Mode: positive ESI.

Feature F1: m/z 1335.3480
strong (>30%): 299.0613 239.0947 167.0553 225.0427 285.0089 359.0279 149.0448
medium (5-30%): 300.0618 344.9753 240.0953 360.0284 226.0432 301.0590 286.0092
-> Reads as siloxane background ion. Estimated probability 0.95. Elutes at 61.5 min.

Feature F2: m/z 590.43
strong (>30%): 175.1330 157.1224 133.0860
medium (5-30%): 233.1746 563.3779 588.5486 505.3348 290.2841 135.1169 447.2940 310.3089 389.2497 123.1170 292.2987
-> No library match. Formula: undetermined. Fragments with one fitting formula: 135.1169 C10H15+, 123.1170 C9H15+. Elutes at 61.5 min.

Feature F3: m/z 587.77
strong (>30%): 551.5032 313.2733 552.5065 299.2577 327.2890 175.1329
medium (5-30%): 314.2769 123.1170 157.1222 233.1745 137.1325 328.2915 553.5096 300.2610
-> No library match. Formula: undetermined. Fragments with one fitting formula: 137.1325 C10H17+, 123.1170 C9H15+. Elutes at 61.2 min.

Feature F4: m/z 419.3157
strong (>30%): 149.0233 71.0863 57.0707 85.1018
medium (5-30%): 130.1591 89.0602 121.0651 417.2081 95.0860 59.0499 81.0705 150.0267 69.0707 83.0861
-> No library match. Formula: undetermined. Fragments with one fitting formula: 130.1591 C8H20N+, 121.0651 C8H9O+, 95.0860 C7H11+, 89.0602 C4H9O2+, 85.1018 C6H13+, 83.0861 C6H11+, 81.0705 C6H9+, 71.0863 C5H11+, 69.0707 C5H9+, 59.0499 C3H7O+, 57.0707 C4H9+. Elutes at 61.9 min.

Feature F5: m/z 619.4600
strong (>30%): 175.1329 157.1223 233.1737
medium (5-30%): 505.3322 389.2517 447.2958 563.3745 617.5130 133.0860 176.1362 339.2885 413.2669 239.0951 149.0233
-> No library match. Formula: undetermined. Elutes at 61.9 min.

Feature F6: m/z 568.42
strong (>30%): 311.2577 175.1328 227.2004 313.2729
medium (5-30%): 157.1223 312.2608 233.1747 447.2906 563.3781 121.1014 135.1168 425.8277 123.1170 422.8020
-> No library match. Formula: undetermined. Fragments with one fitting formula: 135.1168 C10H15+, 123.1170 C9H15+, 121.1014 C9H13+. Elutes at 61.7 min.

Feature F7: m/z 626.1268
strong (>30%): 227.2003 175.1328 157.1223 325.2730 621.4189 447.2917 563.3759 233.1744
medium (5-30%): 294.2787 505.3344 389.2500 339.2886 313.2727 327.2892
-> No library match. Formula: undetermined. Elutes at 61.7 min.

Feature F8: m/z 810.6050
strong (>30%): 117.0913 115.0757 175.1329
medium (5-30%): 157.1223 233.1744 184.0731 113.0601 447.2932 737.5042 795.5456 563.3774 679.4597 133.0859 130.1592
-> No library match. Formula: undetermined. Fragments with one fitting formula: 130.1592 C8H20N+, 117.0913 C6H13O2+, 115.0757 C6H11O2+, 113.0601 C6H9O2+. Elutes at 61.7 min.

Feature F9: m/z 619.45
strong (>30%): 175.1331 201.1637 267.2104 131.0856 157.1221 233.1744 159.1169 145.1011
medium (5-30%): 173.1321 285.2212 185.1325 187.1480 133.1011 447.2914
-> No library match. Formula: undetermined. Fragments with one fitting formula: 159.1169 C12H15+, 131.0856 C10H11+. Elutes at 61.5 min.

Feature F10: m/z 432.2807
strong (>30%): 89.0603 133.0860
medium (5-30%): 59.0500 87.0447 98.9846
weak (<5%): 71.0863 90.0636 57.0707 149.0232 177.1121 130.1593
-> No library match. Formula: undetermined. Fragments with one fitting formula: 89.0603 C4H9O2+, 87.0447 C4H7O2+, 59.0500 C3H7O+. Elutes at 61.8 min.

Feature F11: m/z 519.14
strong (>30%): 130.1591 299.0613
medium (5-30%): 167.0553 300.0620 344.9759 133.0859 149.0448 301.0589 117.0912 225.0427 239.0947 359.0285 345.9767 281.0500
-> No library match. Formula: undetermined. Fragments with one fitting formula: 130.1591 C8H20N+. Elutes at 61.9 min.

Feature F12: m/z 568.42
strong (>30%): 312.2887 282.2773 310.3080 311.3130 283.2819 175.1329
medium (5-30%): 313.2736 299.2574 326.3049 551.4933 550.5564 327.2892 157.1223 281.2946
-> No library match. Formula: undetermined. Elutes at 61.3 min.

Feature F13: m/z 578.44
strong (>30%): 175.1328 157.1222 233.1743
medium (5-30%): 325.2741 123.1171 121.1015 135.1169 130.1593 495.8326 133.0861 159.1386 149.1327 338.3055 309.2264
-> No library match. Formula: undetermined. Fragments with one fitting formula: 159.1386 C9H19O2+, 149.1327 C11H17+, 135.1169 C10H15+, 130.1593 C8H20N+, 123.1171 C9H15+, 121.1015 C9H13+. Elutes at 61.4 min.

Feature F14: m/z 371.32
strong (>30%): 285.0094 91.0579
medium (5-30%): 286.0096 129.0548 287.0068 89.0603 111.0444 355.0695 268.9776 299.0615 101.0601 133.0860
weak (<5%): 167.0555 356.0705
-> Reads as siloxane background ion. Estimated probability 0.95. Elutes at 61.5 min.

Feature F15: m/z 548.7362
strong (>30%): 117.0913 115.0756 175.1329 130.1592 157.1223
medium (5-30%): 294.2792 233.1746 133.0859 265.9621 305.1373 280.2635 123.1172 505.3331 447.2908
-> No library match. Formula: undetermined. Fragments with one fitting formula: 130.1592 C8H20N+, 123.1172 C9H15+, 117.0913 C6H13O2+, 115.0756 C6H11O2+. Elutes at 61.5 min.

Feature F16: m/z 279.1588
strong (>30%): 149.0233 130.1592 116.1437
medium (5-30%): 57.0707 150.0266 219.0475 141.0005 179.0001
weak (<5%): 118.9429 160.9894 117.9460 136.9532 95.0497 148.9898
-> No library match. Formula: undetermined. Fragments with one fitting formula: 130.1592 C8H20N+, 116.1437 C7H18N+, 57.0707 C4H9+. Elutes at 61.5 min.

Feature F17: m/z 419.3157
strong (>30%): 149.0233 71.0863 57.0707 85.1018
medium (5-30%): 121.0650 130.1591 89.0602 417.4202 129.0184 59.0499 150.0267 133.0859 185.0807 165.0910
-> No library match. Formula: undetermined. Fragments with one fitting formula: 130.1591 C8H20N+, 89.0602 C4H9O2+, 85.1018 C6H13+, 71.0863 C5H11+, 59.0499 C3H7O+, 57.0707 C4H9+. Elutes at 61.2 min.

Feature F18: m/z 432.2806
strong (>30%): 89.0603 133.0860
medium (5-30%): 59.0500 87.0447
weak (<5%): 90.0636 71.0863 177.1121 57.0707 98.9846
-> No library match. Formula: undetermined. Fragments with one fitting formula: 89.0603 C4H9O2+, 87.0447 C4H7O2+, 59.0500 C3H7O+. Elutes at 61.5 min.

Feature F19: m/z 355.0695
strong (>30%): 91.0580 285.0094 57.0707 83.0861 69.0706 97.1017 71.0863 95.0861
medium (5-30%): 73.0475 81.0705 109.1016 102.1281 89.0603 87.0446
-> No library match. Formula: undetermined. Fragments with one fitting formula: 109.1016 C8H13+, 102.1281 C6H16N+, 97.1017 C7H13+, 95.0861 C7H11+, 89.0603 C4H9O2+, 87.0446 C4H7O2+, 83.0861 C6H11+, 81.0705 C6H9+, 71.0863 C5H11+, 69.0706 C5H9+, 57.0707 C4H9+. Elutes at 61.6 min.

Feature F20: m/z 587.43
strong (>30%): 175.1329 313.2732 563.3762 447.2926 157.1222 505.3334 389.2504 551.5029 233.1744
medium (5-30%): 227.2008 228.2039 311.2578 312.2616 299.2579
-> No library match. Formula: undetermined. Elutes at 61.7 min.

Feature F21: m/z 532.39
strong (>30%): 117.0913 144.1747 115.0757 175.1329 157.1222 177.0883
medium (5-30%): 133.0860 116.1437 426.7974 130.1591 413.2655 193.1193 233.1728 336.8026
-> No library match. Formula: undetermined. Fragments with one fitting formula: 144.1747 C9H22N+, 130.1591 C8H20N+, 117.0913 C6H13O2+, 116.1437 C7H18N+, 115.0757 C6H11O2+. Elutes at 61.2 min.

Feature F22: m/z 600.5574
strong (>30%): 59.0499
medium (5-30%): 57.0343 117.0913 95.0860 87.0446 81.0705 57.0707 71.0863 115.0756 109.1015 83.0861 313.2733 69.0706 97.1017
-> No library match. Formula: undetermined. Fragments with one fitting formula: 117.0913 C6H13O2+, 115.0756 C6H11O2+, 109.1015 C8H13+, 97.1017 C7H13+, 95.0860 C7H11+, 87.0446 C4H7O2+, 83.0861 C6H11+, 81.0705 C6H9+, 71.0863 C5H11+, 69.0706 C5H9+, 59.0499 C3H7O+, 57.0707 C4H9+, 57.0343 C3H5O+. Elutes at 61.1 min.

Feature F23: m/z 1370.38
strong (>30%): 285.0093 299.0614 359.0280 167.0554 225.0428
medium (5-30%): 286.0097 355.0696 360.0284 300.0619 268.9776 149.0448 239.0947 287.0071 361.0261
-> Reads as siloxane background ion. Estimated probability 0.95. Elutes at 61.3 min.

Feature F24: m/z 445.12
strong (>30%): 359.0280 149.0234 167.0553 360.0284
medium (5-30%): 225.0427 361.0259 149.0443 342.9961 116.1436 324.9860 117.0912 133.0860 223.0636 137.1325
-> Reads as siloxane background ion. Estimated probability 0.95. Elutes at 61.2 min.

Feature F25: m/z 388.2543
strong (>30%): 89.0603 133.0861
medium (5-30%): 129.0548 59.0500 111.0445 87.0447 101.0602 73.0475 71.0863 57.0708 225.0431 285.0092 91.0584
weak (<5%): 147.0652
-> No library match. Formula: undetermined. Fragments with one fitting formula: 111.0445 C6H7O2+, 101.0602 C5H9O2+, 89.0603 C4H9O2+, 87.0447 C4H7O2+, 71.0863 C5H11+, 59.0500 C3H7O+, 57.0708 C4H9+. Elutes at 61.5 min.

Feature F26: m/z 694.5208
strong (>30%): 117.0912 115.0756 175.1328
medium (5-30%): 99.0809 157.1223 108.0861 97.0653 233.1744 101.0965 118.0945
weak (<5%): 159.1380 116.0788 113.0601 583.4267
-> Reads as siloxane background ion. A better scan would help confirm this. Estimated probability 0.93. Elutes at 61.2 min.

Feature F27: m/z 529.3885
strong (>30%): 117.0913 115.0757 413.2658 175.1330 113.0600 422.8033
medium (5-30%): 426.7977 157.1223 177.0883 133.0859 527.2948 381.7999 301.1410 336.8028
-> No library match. Formula: undetermined. Fragments with one fitting formula: 117.0913 C6H13O2+, 115.0757 C6H11O2+, 113.0600 C6H9O2+. Elutes at 61.5 min.

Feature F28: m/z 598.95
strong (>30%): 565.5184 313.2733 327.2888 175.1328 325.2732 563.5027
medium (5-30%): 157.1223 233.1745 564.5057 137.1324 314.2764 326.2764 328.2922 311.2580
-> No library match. Formula: undetermined. Fragments with one fitting formula: 137.1324 C10H17+. Elutes at 61.1 min.

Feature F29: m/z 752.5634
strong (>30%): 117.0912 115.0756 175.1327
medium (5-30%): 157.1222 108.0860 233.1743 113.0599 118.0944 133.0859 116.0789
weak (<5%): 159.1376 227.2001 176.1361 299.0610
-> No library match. Formula: undetermined. Fragments with one fitting formula: 115.0756 C6H11O2+, 113.0599 C6H9O2+. Elutes at 61.4 min.

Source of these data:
Organism or sample type: Theonella swinhoei
Mass spectrometer: Q Exactive
Preparation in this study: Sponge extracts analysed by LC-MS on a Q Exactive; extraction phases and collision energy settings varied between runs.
Data set: Theonella swinhoei (white chemotype)
